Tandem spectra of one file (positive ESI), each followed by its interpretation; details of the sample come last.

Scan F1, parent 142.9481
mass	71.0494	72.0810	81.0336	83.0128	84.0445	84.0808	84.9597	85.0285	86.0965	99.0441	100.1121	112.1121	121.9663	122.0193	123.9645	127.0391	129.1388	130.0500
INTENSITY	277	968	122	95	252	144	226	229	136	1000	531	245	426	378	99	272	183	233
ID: No confident formula. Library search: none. RT = 49 s

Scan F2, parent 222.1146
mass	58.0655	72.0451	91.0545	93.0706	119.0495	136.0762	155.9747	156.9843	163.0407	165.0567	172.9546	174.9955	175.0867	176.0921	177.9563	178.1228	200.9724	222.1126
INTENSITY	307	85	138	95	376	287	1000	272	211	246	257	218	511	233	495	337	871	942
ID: Neutral losses: C3H9N to 163.0407. Small ions: 136.0762 C8H10NO+, 93.0706 C7H9+, 91.0545 C7H7+, 72.0451 C3H6NO+, 58.0655 C3H8N+. No confident formula. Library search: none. RT = 68 s

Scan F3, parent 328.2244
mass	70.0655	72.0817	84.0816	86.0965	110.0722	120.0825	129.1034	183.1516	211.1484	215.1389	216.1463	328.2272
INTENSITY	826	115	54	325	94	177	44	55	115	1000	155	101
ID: Tentatively CCC(C)C(NC(=O)C1CCCN1C(=O)C(N)C(C)C)C(=O)O or a related isomer (C16H29N3O4, [M+H]+). RT = 98 s.
Assigned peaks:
- m/z 328.2272 C16H30N3O4+ precursor
- m/z 215.1389 C10H19N2O3+ loss of C6H11NO
- m/z 129.1034 C6H13N2O+ loss of C10H17NO3
- m/z 110.0722 C5H8N3+
- m/z 86.0965 C5H12N+
- m/z 84.0816 C5H10N+
- m/z 72.0817 C4H10N+
- m/z 70.0655 C4H8N+
Ranked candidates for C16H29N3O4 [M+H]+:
- Ile-Pro-Val, CCC(C)C(N)C(=O)N1CCCC1C(=O)NC(C(=O)O)C(C)C 0.28
- Leu-Pro-Val, CC(C)CC(N)C(=O)N1CCCC1C(=O)NC(C(=O)O)C(C)C 0.10
- CCC(C)C(NC(=O)C1CCCN1C(=O)C(N)C(C)C)C(=O)O 0.03
- none of these 0.59

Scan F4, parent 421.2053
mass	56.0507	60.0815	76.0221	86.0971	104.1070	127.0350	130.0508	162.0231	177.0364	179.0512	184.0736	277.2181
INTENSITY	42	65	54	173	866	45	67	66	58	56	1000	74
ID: Small ions: 130.0508 C5H8NO3+, 104.1070 C5H14NO+, 86.0971 C5H12N+, 60.0815 C3H10N+. No confident formula. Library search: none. RT = 142 s

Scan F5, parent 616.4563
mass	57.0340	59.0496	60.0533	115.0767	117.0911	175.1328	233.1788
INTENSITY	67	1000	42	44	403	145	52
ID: Tentative formulas, best first: C37H62NO6+ (82% of fragment height). Under C37H62NO6+: peaks explained: 175.1328 C9H19O3+, 117.0911 C6H13O2+, 59.0496 C3H7O+, 57.0340 C3H5O+. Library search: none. RT = 178 s

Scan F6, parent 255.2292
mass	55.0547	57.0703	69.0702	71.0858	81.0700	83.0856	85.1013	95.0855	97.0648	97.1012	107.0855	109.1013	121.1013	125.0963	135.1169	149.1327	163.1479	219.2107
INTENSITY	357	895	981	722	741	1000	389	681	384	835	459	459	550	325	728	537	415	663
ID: Small ions: 55.0547 C4H7+. No confident formula. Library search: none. RT = 220 s

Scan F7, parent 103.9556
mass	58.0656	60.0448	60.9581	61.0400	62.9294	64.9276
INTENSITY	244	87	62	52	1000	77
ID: No confident formula. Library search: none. RT = 229 s

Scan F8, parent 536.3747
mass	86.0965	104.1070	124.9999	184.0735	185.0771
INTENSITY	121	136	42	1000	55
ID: A weak lead: LPC 19:1, C27H54NO7P, [M+H]+. RT = 237 s.
Assigned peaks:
- m/z 184.0735 C5H15NO4P+
- m/z 124.9999 C2H6O4P+
- m/z 104.1070 C5H14NO+
- m/z 86.0965 C5H12N+

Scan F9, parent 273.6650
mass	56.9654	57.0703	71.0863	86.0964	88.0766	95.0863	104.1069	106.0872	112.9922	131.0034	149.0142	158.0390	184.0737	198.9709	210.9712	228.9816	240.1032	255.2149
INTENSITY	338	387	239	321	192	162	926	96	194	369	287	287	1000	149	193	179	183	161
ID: Small ions: 71.0863 C5H11+, 57.0703 C4H9+. No confident formula. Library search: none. RT = 237 s

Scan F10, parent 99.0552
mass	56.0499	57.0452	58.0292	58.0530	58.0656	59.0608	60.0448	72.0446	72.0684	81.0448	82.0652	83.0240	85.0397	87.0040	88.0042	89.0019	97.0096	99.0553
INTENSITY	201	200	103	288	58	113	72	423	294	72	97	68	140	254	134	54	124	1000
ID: C4H7N2O+; most likely C4H6N2O as [M+H]+. No structure assigned. RT = 255 s.
Assigned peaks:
- m/z 99.0553 C4H7N2O+ precursor
- m/z 85.0397 C3H5N2O+ loss of CH2
- m/z 83.0240 C3H3N2O+ loss of CH4
- m/z 81.0448 C4H5N2+ loss of H2O
- m/z 72.0446 C3H6NO+ loss of HCN
- m/z 60.0448 C2H6NO+ loss of C2HN
- m/z 58.0292 C2H4NO+ loss of C2H3N
- m/z 57.0452 C2H5N2+ loss of C2H2O
- m/z 56.0499 C3H6N+ loss of HNCO

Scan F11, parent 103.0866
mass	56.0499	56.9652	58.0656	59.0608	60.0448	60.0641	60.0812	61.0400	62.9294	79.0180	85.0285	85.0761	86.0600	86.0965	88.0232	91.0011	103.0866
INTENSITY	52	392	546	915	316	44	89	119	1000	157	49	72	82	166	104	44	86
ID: C4H11N2O+; most likely C4H10N2O as [M+H]+. No structure assigned. RT = 259 s.
Assigned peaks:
- m/z 103.0866 C4H11N2O+ precursor
- m/z 86.0600 C4H8NO+ loss of NH3
- m/z 85.0761 C4H9N2+ loss of H2O
- m/z 60.0812 C3H10N+ loss of HNCO
- m/z 60.0448 C2H6NO+ loss of C2H5N
- m/z 59.0608 C2H7N2+ loss of C2H4O
- m/z 58.0656 C3H8N+ loss of CH3NO
- m/z 56.0499 C3H6N+ loss of CH5NO
Ranked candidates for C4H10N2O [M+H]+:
- 1,4,5-oxadiazepane, C1COCCNN1 0.06
- 2-methyl-1,3,4-oxadiazinane, CC1NNCCO1 0.05
- 2,5-dimethyl-1,3,4-oxadiazolidine, CC1NNC(C)O1 0.04
- none of these 0.85

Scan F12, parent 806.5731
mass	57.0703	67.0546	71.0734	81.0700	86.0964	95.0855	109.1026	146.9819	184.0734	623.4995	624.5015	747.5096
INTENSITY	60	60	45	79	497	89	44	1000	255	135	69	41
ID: Tentative composition C44H82NNaO8P+. This scan alone may not settle the call. RT = 263 s.
Assigned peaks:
- m/z 146.9819 C2H5NaO4P+
- m/z 95.0855 C7H11+
- m/z 86.0964 C5H12N+
- m/z 81.0700 C6H9+
- m/z 67.0546 C5H7+
- m/z 57.0703 C4H9+

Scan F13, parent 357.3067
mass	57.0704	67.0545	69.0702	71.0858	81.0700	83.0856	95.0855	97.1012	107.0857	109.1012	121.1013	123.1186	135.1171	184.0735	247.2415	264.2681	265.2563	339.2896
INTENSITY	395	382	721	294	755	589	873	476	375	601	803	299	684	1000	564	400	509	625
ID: Small ions: 135.1171 C10H15+, 121.1013 C9H13+, 109.1012 C8H13+, 107.0857 C8H11+, 97.1012 C7H13+, 95.0855 C7H11+, 83.0856 C6H11+, 81.0700 C6H9+, 71.0858 C5H11+, 69.0702 C5H9+, 67.0545 C5H7+, 57.0704 C4H9+. No confident formula. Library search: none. RT = 330 s

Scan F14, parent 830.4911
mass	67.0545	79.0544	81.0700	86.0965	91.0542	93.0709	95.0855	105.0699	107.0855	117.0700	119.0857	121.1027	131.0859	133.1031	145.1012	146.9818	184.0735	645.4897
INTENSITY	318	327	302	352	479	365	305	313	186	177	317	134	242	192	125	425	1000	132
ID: Small ions: 145.1012 C11H13+, 131.0859 C10H11+, 119.0857 C9H11+, 117.0700 C9H9+, 107.0855 C8H11+, 105.0699 C8H9+, 95.0855 C7H11+, 93.0709 C7H9+, 91.0542 C7H7+, 86.0965 C5H12N+, 81.0700 C6H9+, 79.0544 C6H7+, 67.0545 C5H7+. No confident formula. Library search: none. RT = 330 s

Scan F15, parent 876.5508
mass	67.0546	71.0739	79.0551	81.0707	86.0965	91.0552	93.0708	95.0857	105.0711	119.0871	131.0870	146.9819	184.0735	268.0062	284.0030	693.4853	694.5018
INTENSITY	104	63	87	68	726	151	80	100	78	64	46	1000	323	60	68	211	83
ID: Likely the lipid PC 42:10 (C50H80NO8P, [M+Na]+). RT = 348 s.
Assigned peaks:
- m/z 146.9819 C2H5NaO4P+
- m/z 95.0857 C7H11+
- m/z 93.0708 C7H9+
- m/z 91.0552 C7H7+
- m/z 86.0965 C5H12N+
- m/z 81.0707 C6H9+
- m/z 79.0551 C6H7+
- m/z 67.0546 C5H7+

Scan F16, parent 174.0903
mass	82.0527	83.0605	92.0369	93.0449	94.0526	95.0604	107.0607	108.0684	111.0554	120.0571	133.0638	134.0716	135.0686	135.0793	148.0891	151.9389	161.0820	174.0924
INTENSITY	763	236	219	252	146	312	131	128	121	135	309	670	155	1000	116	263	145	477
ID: No confident formula. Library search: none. RT = 354 s

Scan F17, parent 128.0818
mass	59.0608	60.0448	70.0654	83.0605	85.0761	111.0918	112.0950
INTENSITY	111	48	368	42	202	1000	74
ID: Tentative composition C5H10N3O+. Some main peaks are unassigned, so the spectrum may be mixed. RT = 402 s

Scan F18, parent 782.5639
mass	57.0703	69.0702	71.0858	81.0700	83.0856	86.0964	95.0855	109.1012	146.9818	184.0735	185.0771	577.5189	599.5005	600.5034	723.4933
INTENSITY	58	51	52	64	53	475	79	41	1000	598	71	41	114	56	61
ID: C42H82NNaO8P+; most likely C42H82NO8P as [M+Na]+. No structure assigned. Likely class: Glycerophospholipids. RT = 465 s.
Assigned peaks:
- m/z 723.4933 C39H73NaO8P+ loss of C3H9N
- m/z 146.9818 C2H5NaO4P+
- m/z 109.1012 C8H13+
- m/z 95.0855 C7H11+
- m/z 86.0964 C5H12N+
- m/z 83.0856 C6H11+
- m/z 81.0700 C6H9+
- m/z 71.0858 C5H11+
- m/z 69.0702 C5H9+
- m/z 57.0703 C4H9+

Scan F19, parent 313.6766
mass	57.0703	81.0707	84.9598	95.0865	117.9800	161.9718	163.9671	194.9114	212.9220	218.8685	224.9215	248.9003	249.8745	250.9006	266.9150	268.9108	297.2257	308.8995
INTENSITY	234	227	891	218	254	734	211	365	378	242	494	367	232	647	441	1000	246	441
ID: Likely inorganic or metal-containing ion. RT = 468 s

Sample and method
Source: Mus musculus
Instrument: Q-Exactive
Preparation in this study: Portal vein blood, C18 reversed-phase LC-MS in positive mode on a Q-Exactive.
Sample: material: portal vein blood; time: 6 weeks; genotype: LDLR knockout; latitude and longitude as deposited: 32.84 N, 117.26 W; treatment: intermittent hypoxia (IHH); medium: high-fat diet; method: C18 reversed-phase, positive mode, Q-Exactive
Dataset: Mouse Blood Metabolites
Tags: Mouse, Blood
MassIVE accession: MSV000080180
